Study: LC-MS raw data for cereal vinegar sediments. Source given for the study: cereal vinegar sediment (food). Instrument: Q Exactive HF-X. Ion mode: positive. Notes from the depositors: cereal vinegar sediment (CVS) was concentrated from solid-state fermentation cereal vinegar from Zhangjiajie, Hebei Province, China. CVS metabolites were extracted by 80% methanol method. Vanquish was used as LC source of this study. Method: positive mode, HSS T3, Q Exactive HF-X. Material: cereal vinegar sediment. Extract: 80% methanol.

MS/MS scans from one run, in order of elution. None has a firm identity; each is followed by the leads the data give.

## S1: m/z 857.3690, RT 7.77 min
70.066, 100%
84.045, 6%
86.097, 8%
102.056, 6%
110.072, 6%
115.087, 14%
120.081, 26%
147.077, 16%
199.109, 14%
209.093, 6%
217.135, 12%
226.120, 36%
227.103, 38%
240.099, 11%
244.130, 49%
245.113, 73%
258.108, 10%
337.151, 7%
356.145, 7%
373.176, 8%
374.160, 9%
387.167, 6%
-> Tentative composition C42H54N6NaO12+. This ion alone may not settle the call.
Peak assignments: m/z 245.113 C9H14N6NaO+ | m/z 244.130 C10H18N3O4+ | m/z 240.099 C10H14N3O4+ | m/z 226.120 C10H16N3O3+ | m/z 217.135 C13H17N2O+ | m/z 209.093 C10H13N2O3+ | m/z 199.109 C9H15N2O3+ | m/z 147.077 C5H11N2O3+ | m/z 120.081 C8H10N+ | m/z 115.087 C5H11N2O+ | m/z 110.072 C5H8N3+ | m/z 102.056 C4H8NO2+ | m/z 86.097 C5H12N+ | m/z 84.045 C4H6NO+ | m/z 70.066 C4H8N+

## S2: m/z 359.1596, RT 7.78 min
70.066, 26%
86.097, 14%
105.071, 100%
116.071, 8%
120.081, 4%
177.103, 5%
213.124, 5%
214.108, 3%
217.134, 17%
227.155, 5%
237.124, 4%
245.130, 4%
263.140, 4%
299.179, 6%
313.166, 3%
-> Candidate ion formulas, none certain: C19H23N2O5+ (86% of fragment height). Top candidate: [M+H]+ of C19H22N2O5. Under C19H23N2O5+: peaks explained: 227.155 C15H19N2+, 217.134 C13H17N2O+, 213.124 C10H17N2O3+, 177.103 C10H13N2O+, 120.081 C8H10N+, 116.071 C5H10NO2+, 105.071 C8H9+, 86.097 C5H12N+, 70.066 C4H8N+.

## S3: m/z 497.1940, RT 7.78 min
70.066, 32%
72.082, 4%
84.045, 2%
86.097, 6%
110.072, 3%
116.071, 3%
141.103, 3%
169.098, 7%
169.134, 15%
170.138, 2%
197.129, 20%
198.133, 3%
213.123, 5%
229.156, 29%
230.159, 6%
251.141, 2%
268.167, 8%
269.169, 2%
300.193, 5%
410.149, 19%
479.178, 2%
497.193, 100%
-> Small ions: 169.134 C9H17N2O+, 169.098 C8H13N2O2+, 141.103 C7H13N2O+, 116.071 C5H10NO2+, 110.072 C5H8N3+, 86.097 C5H12N+, 84.045 C4H6NO+, 72.082 C4H10N+, 70.066 C4H8N+. Commonly read as 86.097 (leucine or isoleucine immonium), 70.066 (proline immonium), though other structures fit.

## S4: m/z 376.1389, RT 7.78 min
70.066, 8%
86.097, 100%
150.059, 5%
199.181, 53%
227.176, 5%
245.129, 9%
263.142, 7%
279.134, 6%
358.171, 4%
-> Small ions: 86.097 C5H12N+, 70.066 C4H8N+. Commonly read as 86.097 (leucine or isoleucine immonium), though other structures fit.

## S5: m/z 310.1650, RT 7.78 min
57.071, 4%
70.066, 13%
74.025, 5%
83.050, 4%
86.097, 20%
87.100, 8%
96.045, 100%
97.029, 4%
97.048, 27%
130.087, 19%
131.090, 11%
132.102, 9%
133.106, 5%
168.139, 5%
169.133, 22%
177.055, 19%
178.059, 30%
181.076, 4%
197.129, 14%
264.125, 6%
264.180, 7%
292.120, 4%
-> Tentative composition C16H24NO5+.
Peak assignments: m/z 264.125 C14H18NO4+ (C2H6O lost) | m/z 177.055 C10H9O3+ | m/z 168.139 C10H18NO+ | m/z 132.102 C6H14NO2+ | m/z 130.087 C6H12NO2+ | m/z 96.045 C5H6NO+ | m/z 86.097 C5H12N+ | m/z 74.025 C2H4NO2+ | m/z 70.066 C4H8N+

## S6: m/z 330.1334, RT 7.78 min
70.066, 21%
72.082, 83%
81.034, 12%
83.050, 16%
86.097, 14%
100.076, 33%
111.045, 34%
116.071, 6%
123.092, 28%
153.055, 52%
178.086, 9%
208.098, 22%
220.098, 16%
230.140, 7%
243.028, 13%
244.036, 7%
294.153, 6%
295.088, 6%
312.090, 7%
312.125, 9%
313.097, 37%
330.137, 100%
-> Tentative composition C18H20NO5+.
Peak assignments: m/z 330.137 precursor | m/z 312.125 C18H18NO4+ (H2O lost) | m/z 220.098 C12H14NO3+ | m/z 208.098 C11H14NO3+ | m/z 178.086 C10H12NO2+ | m/z 153.055 C8H9O3+ | m/z 116.071 C5H10NO2+ | m/z 111.045 C6H7O2+ | m/z 100.076 C5H10NO+ | m/z 86.097 C5H12N+ | m/z 83.050 C5H7O+ | m/z 81.034 C5H5O+ | m/z 72.082 C4H10N+ | m/z 70.066 C4H8N+

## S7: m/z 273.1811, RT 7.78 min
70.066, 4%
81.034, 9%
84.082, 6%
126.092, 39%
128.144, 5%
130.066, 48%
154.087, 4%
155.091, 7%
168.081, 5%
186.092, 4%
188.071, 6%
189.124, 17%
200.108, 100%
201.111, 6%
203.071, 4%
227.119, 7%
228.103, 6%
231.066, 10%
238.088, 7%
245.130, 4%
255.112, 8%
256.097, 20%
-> Small ions: 128.144 C8H18N+, 126.092 C7H12NO+, 84.082 C5H10N+, 81.034 C5H5O+. Candidate ion formulas, none certain: C13H25N2O4+ (39% of fragment height).

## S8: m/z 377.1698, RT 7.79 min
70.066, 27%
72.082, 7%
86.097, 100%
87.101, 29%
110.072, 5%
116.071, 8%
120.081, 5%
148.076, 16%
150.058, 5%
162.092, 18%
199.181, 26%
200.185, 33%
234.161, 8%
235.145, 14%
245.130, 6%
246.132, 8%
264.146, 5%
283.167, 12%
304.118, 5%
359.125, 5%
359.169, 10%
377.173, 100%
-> Tentative composition C19H25N2O6+. This scan alone may not settle the call.
Peak assignments: m/z 377.173 precursor | m/z 245.130 C14H17N2O2+ | m/z 235.145 C13H19N2O2+ | m/z 162.092 C10H12NO+ | m/z 148.076 C9H10NO+ | m/z 120.081 C8H10N+ | m/z 116.071 C5H10NO2+ | m/z 86.097 C5H12N+ | m/z 72.082 C4H10N+ | m/z 70.066 C4H8N+

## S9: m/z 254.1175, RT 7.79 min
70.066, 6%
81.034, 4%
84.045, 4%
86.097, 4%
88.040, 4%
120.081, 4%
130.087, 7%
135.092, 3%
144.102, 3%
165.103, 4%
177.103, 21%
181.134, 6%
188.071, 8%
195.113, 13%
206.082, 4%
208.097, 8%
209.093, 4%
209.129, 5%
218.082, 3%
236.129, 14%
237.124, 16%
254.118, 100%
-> Small ions: 135.092 C8H11N2+, 130.087 C6H12NO2+, 120.081 C8H10N+, 88.040 C3H6NO2+, 86.097 C5H12N+, 84.045 C4H6NO+, 81.034 C5H5O+, 70.066 C4H8N+. Commonly read as 120.081 (phenylalanine immonium), 86.097 (leucine or isoleucine immonium), 84.045 (glutamate or glutamine fragment), though other structures fit.

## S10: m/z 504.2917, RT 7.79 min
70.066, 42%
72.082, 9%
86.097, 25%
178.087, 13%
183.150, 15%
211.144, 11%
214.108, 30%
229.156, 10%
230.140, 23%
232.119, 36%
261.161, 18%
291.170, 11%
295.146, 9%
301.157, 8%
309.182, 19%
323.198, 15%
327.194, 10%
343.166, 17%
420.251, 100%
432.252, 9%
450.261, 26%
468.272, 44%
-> Precursor loses 2 H2O to 468.272, 3 H2O to 450.261. Small ions: 86.097 C5H12N+, 72.082 C4H10N+, 70.066 C4H8N+. Commonly read as 86.097 (leucine or isoleucine immonium), 70.066 (proline immonium), though other structures fit. Candidate ion formulas, none certain: C23H42N3O9+ (89% of fragment height).

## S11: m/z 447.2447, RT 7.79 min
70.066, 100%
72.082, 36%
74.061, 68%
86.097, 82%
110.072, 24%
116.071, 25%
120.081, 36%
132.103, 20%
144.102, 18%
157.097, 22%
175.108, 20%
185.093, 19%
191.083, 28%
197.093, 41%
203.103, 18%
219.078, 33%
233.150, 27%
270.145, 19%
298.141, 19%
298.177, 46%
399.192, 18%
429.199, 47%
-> Tentative composition C19H35N4O8+. This spectrum alone may not be enough to confirm it.
Peak assignments: m/z 298.177 C14H24N3O4+ | m/z 298.141 C13H20N3O5+ | m/z 270.145 C12H20N3O4+ | m/z 233.150 C10H21N2O4+ | m/z 219.078 C11H11N2O3+ | m/z 203.103 C8H15N2O4+ | m/z 197.093 C9H13N2O3+ | m/z 191.083 C10H11N2O2+ | m/z 185.093 C8H13N2O3+ | m/z 175.108 C7H15N2O3+ | m/z 157.097 C7H13N2O2+ | m/z 144.102 C7H14NO2+ | m/z 132.103 C6H14NO2+ | m/z 120.081 C8H10N+ | m/z 116.071 C5H10NO2+ | m/z 110.072 C5H8N3+ | m/z 86.097 C5H12N+ | m/z 74.061 C3H8NO+ | m/z 72.082 C4H10N+ | m/z 70.066 C4H8N+

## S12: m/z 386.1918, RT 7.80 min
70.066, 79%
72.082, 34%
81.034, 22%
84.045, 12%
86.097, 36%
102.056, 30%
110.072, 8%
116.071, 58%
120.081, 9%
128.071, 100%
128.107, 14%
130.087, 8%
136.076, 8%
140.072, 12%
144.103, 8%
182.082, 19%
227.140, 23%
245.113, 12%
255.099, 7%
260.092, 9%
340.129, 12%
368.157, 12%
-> C17H28N3O7+; most likely C17H27N3O7 as [M+H]+. No structure assigned.
Peak assignments: m/z 340.129 C15H20N2O7+• | m/z 260.092 C14H14NO4+ | m/z 255.099 C11H15N2O5+ | m/z 227.140 C11H19N2O3+ | m/z 182.082 C9H12NO3+ | m/z 144.103 C7H14NO2+ | m/z 140.072 C7H10NO2+ | m/z 136.076 C8H10NO+ | m/z 130.087 C6H12NO2+ | m/z 128.107 C7H14NO+ | m/z 128.071 C6H10NO2+ | m/z 120.081 C8H10N+ | m/z 116.071 C5H10NO2+ | m/z 110.072 C5H8N3+ | m/z 102.056 C4H8NO2+ | m/z 86.097 C5H12N+ | m/z 84.045 C4H6NO+ | m/z 81.034 C5H5O+ | m/z 72.082 C4H10N+ | m/z 70.066 C4H8N+

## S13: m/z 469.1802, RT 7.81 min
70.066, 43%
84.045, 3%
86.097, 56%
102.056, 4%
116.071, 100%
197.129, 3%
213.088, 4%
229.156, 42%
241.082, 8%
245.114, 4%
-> Small ions: 116.071 C5H10NO2+, 86.097 C5H12N+, 70.066 C4H8N+. Commonly read as 86.097 (leucine or isoleucine immonium), 70.066 (proline immonium), though other structures fit.

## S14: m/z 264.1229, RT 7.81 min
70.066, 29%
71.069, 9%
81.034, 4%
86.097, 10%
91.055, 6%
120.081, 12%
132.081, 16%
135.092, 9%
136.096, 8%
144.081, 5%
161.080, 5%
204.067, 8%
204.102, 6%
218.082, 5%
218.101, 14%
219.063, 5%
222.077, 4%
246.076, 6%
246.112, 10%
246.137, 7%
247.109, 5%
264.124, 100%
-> C14H18NO4+; most likely C14H17NO4 as [M+H]+. No structure assigned.
Peak assignments: m/z 264.124 precursor | m/z 222.077 C11H12NO4+ (C3H6 lost) | m/z 218.082 C12H12NO3+ (C2H6O lost) | m/z 204.102 C12H14NO2+ (C2H4O2 lost) | m/z 204.067 C11H10NO3+ (C3H8O lost) | m/z 144.081 C10H10N+ | m/z 132.081 C9H10N+ | m/z 120.081 C8H10N+ | m/z 91.055 C7H7+ | m/z 86.097 C5H12N+ | m/z 81.034 C5H5O+ | m/z 70.066 C4H8N+

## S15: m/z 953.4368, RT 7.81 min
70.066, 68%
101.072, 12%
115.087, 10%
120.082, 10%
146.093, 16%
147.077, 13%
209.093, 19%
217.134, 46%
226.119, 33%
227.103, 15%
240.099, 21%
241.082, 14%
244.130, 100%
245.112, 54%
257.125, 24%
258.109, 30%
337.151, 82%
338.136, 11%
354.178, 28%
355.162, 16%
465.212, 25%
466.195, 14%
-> Small ions: 147.077 C5H11N2O3+, 146.093 C5H12N3O2+, 120.082 C8H10N+, 115.087 C5H11N2O+, 101.072 C4H9N2O+, 70.066 C4H8N+. Commonly read as 70.066 (proline immonium), though other structures fit.
